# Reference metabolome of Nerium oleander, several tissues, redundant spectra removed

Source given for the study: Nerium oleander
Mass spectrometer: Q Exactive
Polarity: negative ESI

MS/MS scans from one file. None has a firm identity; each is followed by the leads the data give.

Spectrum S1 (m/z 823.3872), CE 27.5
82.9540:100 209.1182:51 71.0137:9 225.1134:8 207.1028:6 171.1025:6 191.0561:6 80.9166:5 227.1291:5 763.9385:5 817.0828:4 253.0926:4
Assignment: Fragments with one fitting formula: 171.1025 C9H15O3-, 71.0137 C3H3O2-.

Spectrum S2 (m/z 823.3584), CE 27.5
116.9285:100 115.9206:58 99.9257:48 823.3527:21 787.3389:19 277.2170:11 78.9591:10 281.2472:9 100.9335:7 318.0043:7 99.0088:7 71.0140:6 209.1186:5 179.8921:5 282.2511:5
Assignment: Mass differences fit 2 H2O to 787.3389. Fragments with one fitting formula: 99.0088 C4H3O3-, 71.0140 C3H3O2-.

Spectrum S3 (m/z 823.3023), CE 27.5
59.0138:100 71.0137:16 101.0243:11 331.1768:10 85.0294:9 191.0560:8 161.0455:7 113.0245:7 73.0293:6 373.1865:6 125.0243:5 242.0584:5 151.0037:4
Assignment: Ion formula probably C39H51O19-. Confidence 0.69.
Peak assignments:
  373.1865 C18H29O8-
  331.1768 C16H27O7-
  191.0560 C7H11O6-
  161.0455 C6H9O5-
  125.0243 C6H5O3-
  113.0245 C5H5O3-
  101.0243 C4H5O3-
  85.0294 C4H5O2-
  73.0293 C3H5O2-
  71.0137 C3H3O2-
  59.0138 C2H3O2-

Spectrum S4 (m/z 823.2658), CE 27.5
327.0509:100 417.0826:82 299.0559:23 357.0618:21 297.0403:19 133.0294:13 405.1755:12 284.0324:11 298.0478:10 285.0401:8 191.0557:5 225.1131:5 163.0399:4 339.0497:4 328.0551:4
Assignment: Ion formula probably C38H47O20-. Confidence 0.59.
Peak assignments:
  417.0826 C20H17O10-
  405.1755 C18H29O10-
  357.0618 C18H13O8-
  339.0497 C18H11O7-
  327.0509 C17H11O7-
  299.0559 C16H11O6-
  298.0478 C16H10O6-•
  297.0403 C16H9O6-
  285.0401 C15H9O6-
  284.0324 C15H8O6-•
  225.1131 C12H17O4-
  191.0557 C7H11O6-
  163.0399 C9H7O3-
  133.0294 C8H5O2-

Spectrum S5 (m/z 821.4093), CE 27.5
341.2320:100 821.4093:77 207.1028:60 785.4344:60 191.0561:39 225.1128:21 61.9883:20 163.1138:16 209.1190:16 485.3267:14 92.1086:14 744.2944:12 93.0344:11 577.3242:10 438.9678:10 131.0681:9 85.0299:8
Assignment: Mass differences fit HCl to 785.4344. Fragments with one fitting formula: 93.0344 C6H5O-, 85.0299 C4H5O2-.

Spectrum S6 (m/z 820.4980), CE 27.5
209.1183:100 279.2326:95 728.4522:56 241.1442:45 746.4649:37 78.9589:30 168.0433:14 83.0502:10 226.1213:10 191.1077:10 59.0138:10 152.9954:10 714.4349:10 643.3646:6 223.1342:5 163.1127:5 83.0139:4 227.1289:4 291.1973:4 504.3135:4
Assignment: Fragments with one fitting formula: 163.1127 C11H15O-, 83.0502 C5H7O-, 59.0138 C2H3O2-.

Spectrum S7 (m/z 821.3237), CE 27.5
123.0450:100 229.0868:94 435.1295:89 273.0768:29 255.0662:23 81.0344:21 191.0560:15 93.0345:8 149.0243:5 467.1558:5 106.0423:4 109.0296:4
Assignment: Fragments with one fitting formula: 123.0450 C7H7O2-, 93.0345 C6H5O-, 81.0344 C5H5O-.

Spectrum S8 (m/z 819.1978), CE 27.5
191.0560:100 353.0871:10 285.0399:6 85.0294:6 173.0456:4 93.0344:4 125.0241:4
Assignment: Ion C37H39O21-, likely [M-H]- of C37H40O21; structure open. Confidence 0.78.
Peak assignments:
  353.0871 C16H17O9-
  285.0399 C15H9O6-
  191.0560 C7H11O6-
  173.0456 C7H9O5-
  125.0241 C6H5O3-
  93.0344 C6H5O-
  85.0294 C4H5O2-

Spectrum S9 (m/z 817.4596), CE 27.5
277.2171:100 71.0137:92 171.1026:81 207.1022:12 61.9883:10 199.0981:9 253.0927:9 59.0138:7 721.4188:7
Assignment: Fragments with one fitting formula: 171.1026 C9H15O3-, 71.0137 C3H3O2-, 59.0138 C2H3O2-.

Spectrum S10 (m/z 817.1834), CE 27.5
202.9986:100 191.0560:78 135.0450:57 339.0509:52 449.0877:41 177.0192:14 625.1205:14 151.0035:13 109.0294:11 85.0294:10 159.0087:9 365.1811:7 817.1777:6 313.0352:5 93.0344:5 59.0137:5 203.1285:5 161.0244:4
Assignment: Ion C37H37O21-, likely [M-H]- of C37H38O21; structure open. Confidence 0.83.
Peak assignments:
  817.1777 C37H37O21- precursor
  625.1205 C30H25O15-
  449.0877 C24H17O9-
  339.0509 C18H11O7-
  313.0352 C16H9O7-
  203.1285 C10H19O4-
  191.0560 C7H11O6-
  177.0192 C9H5O4-
  161.0244 C9H5O3-
  135.0450 C8H7O2-
  109.0294 C6H5O2-
  93.0344 C6H5O-
  85.0294 C4H5O2-
  59.0137 C2H3O2-

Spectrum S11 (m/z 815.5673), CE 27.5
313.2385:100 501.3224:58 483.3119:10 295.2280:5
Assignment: Ion formula probably C48H79O10-. Confidence 0.59.
Peak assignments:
  501.3224 C30H45O6-
  483.3119 C30H43O5-
  313.2385 C18H33O4-
  295.2280 C18H31O3-

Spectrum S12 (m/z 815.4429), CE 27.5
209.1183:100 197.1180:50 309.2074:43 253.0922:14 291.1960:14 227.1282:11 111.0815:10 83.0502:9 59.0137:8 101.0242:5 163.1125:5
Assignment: Fragments with one fitting formula: 111.0815 C7H11O-, 83.0502 C5H7O-, 59.0137 C2H3O2-.

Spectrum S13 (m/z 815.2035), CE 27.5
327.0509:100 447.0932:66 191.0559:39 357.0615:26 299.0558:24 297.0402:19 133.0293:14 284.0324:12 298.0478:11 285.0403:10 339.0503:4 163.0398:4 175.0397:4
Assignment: Tentatively 7-O-(6-sinapoylglucosyl)isoorientin, COc1cc(C=CC(=O)OCC2OC(Oc3cc4oc(-c5ccc(O)c(O)c5)cc(=O)c4c(O)c3C3OC(CO)C(O)C(O)C3O)C(O)C(O)C2O)cc(OC)c1O or a related isomer (C38H40O20, [M-H]-). Class: Flavonoids. Confidence 0.51.
Structure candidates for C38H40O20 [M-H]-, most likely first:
  14% 7-O-(6-sinapoylglucosyl)isoorientin, COc1cc(C=CC(=O)OCC2OC(Oc3cc4oc(-c5ccc(O)c(O)c5)cc(=O)c4c(O)c3C3OC(CO)C(O)C(O)C3O)C(O)C(O)C2O)cc(OC)c1O
  86% none of these
Peak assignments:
  447.0932 C21H19O11-
  357.0615 C18H13O8-
  339.0503 C18H11O7-
  327.0509 C17H11O7-
  299.0558 C16H11O6-
  298.0478 C16H10O6-•
  297.0402 C16H9O6-
  285.0403 C15H9O6-
  284.0324 C15H8O6-•
  191.0559 C7H11O6-
  175.0397 C10H7O3-
  163.0398 C9H7O3-
  133.0293 C8H5O2-

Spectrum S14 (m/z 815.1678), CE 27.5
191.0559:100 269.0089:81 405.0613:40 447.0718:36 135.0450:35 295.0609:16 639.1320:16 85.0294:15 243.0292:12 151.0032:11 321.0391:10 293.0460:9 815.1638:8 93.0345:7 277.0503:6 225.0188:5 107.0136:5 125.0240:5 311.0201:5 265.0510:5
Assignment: Fragments with one fitting formula: 93.0345 C6H5O-, 85.0294 C4H5O2-.

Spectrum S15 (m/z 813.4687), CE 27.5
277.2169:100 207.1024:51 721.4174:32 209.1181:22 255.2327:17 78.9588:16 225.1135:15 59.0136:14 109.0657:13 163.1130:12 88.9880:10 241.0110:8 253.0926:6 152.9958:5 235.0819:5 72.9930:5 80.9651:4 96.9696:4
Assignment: Fragments with one fitting formula: 163.1130 C11H15O-, 109.0657 C7H9O-, 59.0136 C2H3O2-.

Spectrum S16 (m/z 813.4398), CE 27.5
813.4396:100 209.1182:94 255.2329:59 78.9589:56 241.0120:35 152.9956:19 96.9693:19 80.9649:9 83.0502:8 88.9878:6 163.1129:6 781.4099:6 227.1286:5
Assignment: A weak lead: PI 29:1;O3, C38H71O16P, [M-H]-. Confidence 0.53.
Peak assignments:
  813.4396 C38H70O16P- precursor
  255.2329 C16H31O2-
  241.0120 C6H10O8P-
  227.1286 C12H19O4-
  209.1182 C12H17O3-
  163.1129 C11H15O-
  152.9956 C3H6O5P-
  96.9693 H2O4P-
  88.9878 C2HO4-
  83.0502 C5H7O-
  78.9589 O3P-
